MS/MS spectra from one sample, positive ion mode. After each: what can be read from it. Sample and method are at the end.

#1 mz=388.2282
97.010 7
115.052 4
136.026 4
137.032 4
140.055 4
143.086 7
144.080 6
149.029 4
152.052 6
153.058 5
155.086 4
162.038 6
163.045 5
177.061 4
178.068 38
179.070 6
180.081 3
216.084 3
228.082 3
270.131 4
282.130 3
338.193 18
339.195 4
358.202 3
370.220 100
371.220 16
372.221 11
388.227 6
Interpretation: Low-mass fragments fit 143.086 C11H11+. Candidate ion formulas, none certain: C23H34NO2S+, score 0.08. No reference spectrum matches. Elutes at 6.5 min.

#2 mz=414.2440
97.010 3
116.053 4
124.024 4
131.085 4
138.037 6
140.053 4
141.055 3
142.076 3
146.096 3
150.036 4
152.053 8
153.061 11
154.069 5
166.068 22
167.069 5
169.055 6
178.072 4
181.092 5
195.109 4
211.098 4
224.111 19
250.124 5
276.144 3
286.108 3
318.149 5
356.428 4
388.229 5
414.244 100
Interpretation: Low-mass fragments fit 146.096 C10H12N+, 131.085 C10H11+. No formula scored well. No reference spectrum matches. Elutes at 6.7 min.

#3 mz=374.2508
105.070 10 C8H9+
107.087 6
116.051 3
117.069 5 C9H9+
119.086 2 C9H11+
124.025 2
127.044 4
129.068 3
131.088 3 C7H15S+
139.058 5 C8H11S+
148.111 4
152.053 4
154.068 2 C8H12NS+
157.100 2 C12H13+
161.132 4 C12H17+
166.068 9
171.117 2 C13H15+
181.096 3
183.118 3
290.187 3
331.211 2
340.212 7
341.214 2
342.223 5 C22H32NS+ (loss of CH4O)
374.250 100 C23H36NOS+ (precursor)
Interpretation: [M+H]+ of C23H35NOS, probably Curacin A, C=CCC(CCC(C)=CC=CCCC=CC1CSC(C2CC2C)=N1)OC. Class: Fatty Acyls. Confidence 0.74. Elutes at 6.4 min.
Candidates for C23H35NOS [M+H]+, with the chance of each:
74% Curacin A, C=CCC(CCC(C)=CC=CCCC=CC1CSC(C2CC2C)=N1)OC
26% none of these

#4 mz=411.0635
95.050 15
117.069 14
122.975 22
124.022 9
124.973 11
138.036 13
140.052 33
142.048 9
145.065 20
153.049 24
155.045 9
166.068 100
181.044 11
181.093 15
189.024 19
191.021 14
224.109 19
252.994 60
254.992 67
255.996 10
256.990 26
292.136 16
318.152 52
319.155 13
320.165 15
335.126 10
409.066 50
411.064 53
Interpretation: Low-mass fragments fit 155.045 C6H7N2O3+, 117.069 C9H9+, 95.050 C6H7O+. No formula scored well. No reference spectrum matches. Elutes at 6.1 min.

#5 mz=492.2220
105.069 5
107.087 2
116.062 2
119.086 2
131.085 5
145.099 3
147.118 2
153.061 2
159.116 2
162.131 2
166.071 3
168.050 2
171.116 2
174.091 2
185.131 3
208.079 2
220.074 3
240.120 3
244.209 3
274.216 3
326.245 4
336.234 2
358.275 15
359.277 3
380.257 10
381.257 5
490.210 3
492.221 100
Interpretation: Low-mass fragments fit 171.116 C13H15+, 131.085 C10H11+, 119.086 C9H11+. No formula scored well. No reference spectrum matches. Elutes at 6.3 min.

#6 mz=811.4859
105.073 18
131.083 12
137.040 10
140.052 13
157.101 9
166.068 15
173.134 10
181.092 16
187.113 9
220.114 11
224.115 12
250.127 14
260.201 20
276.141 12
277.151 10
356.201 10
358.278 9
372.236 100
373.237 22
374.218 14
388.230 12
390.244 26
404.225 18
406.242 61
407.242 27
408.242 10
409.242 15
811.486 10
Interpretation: Low-mass fragments fit 157.101 C12H13+. No formula scored well. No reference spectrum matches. Elutes at 6.6 min.

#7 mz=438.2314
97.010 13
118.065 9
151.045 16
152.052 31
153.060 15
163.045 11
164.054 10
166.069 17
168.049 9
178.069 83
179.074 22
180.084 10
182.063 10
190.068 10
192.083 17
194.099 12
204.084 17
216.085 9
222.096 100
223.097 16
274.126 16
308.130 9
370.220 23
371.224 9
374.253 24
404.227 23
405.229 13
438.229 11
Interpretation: Candidate ion formulas, none certain: C23H36NO5S+, score 0.59. The first would be C23H35NO5S as [M+H]+. If C23H36NO5S+: fragments: 308.130 C16H22NO3S+, 274.126 C16H20NOS+, 222.096 C12H16NOS+, 204.084 C12H14NS+, 194.099 C11H16NS+, 192.083 C11H14NS+, 190.068 C11H12NS+, 182.063 C9H12NOS+, 180.084 C10H14NS+, 164.054 C9H10NS+, 118.065 C8H8N+, 97.010 C5H5S+. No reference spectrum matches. Elutes at 6.2 min.

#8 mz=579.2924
166.068 7
168.051 11
254.106 8
301.141 100 C16H22NaO4+
302.145 30
Interpretation: Best ion formula, uncertain: C32H44NaO8+. Confidence 0.63. Elutes at 6.2 min.

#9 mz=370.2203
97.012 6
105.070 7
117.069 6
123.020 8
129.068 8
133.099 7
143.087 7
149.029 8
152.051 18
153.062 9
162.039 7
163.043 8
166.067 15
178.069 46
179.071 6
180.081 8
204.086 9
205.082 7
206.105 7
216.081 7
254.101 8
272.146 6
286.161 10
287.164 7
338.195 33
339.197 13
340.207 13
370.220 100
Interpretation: Mass differences fit CH4O to 338.195. Low-mass fragments fit 105.070 C8H9+. No formula scored well. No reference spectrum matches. Elutes at 6.5 min.

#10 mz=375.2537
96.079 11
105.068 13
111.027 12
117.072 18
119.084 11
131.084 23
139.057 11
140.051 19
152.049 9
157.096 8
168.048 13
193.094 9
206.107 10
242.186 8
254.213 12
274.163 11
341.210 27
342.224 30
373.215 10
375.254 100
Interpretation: Best ion formula, uncertain: C23H36NOS+. What was isolated is the M+1 isotope of that ion. Elutes at 6.5 min.

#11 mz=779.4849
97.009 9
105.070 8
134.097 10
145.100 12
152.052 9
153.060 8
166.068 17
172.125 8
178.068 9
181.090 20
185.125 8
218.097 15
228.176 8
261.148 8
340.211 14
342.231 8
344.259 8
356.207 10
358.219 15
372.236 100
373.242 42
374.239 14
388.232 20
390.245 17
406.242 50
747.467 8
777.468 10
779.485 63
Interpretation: Low-mass fragments fit 145.100 C11H13+, 134.097 C9H12N+, 105.070 C8H9+. No formula scored well. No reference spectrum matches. Elutes at 7.1 min.

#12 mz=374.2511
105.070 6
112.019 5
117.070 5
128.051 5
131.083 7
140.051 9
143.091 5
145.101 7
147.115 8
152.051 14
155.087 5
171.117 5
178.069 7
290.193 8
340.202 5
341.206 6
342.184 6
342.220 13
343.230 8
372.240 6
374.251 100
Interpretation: The ion is C23H36NOS+. A better scan would help confirm this. Elutes at 7.0 min.

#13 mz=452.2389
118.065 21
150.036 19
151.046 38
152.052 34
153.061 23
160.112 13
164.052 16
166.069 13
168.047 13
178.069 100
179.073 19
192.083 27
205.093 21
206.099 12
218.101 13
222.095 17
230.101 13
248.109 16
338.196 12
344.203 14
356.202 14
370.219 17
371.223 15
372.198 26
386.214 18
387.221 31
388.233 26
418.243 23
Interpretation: Low-mass fragments fit 160.112 C11H14N+, 118.065 C8H8N+. No formula scored well. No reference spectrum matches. Elutes at 6.5 min.

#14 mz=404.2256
97.011 8 C5H5S+
99.024 5
105.068 6
131.085 6 C10H11+
134.093 7
138.035 6
149.028 6
150.037 5 C8H8NS+
152.053 16
153.059 9
163.044 13 C9H9NS+•
164.054 15
166.069 26
178.069 100
179.075 26
180.077 7
218.096 9 C16H12N+
230.102 8
284.146 6 C18H22NS+
338.193 25 C22H28NS+ (loss of CH6O3)
339.198 10
354.189 8 C22H28NOS+ (loss of CH6O2)
370.220 50
371.223 12
372.233 16
387.218 6
388.232 7
404.227 11 C23H34NO3S+ (precursor)
Interpretation: Likely formula C23H33NO3S ([M+H]+, ion C23H34NO3S+). Class: Macrolides and analogues. Confidence 0.72. Elutes at 6.7 min.
Candidates, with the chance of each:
14% CC(=Cc1csc(C)n1)C1CC2OC2CC=CCCCCC(C)CCC(=O)O1 as [M+H]+
7% Dihydroxydione 13, CCC(=O)C(C)C(O)C(C)C(=O)CCC(C)=CCC(O)C(C)=Cc1csc(C)n1 as [M+H-H2O]+
79% none of these

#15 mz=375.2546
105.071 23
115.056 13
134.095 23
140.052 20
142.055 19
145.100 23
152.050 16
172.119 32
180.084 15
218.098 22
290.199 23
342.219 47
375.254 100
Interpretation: Best ion formula, uncertain: C23H36NOS+. What was isolated is the M+1 isotope of that ion. Elutes at 7.0 min.

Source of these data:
Sample origin: Cyanobacteria
MS platform: maXis
Study: Cyanobacteria Plate 32 33 34
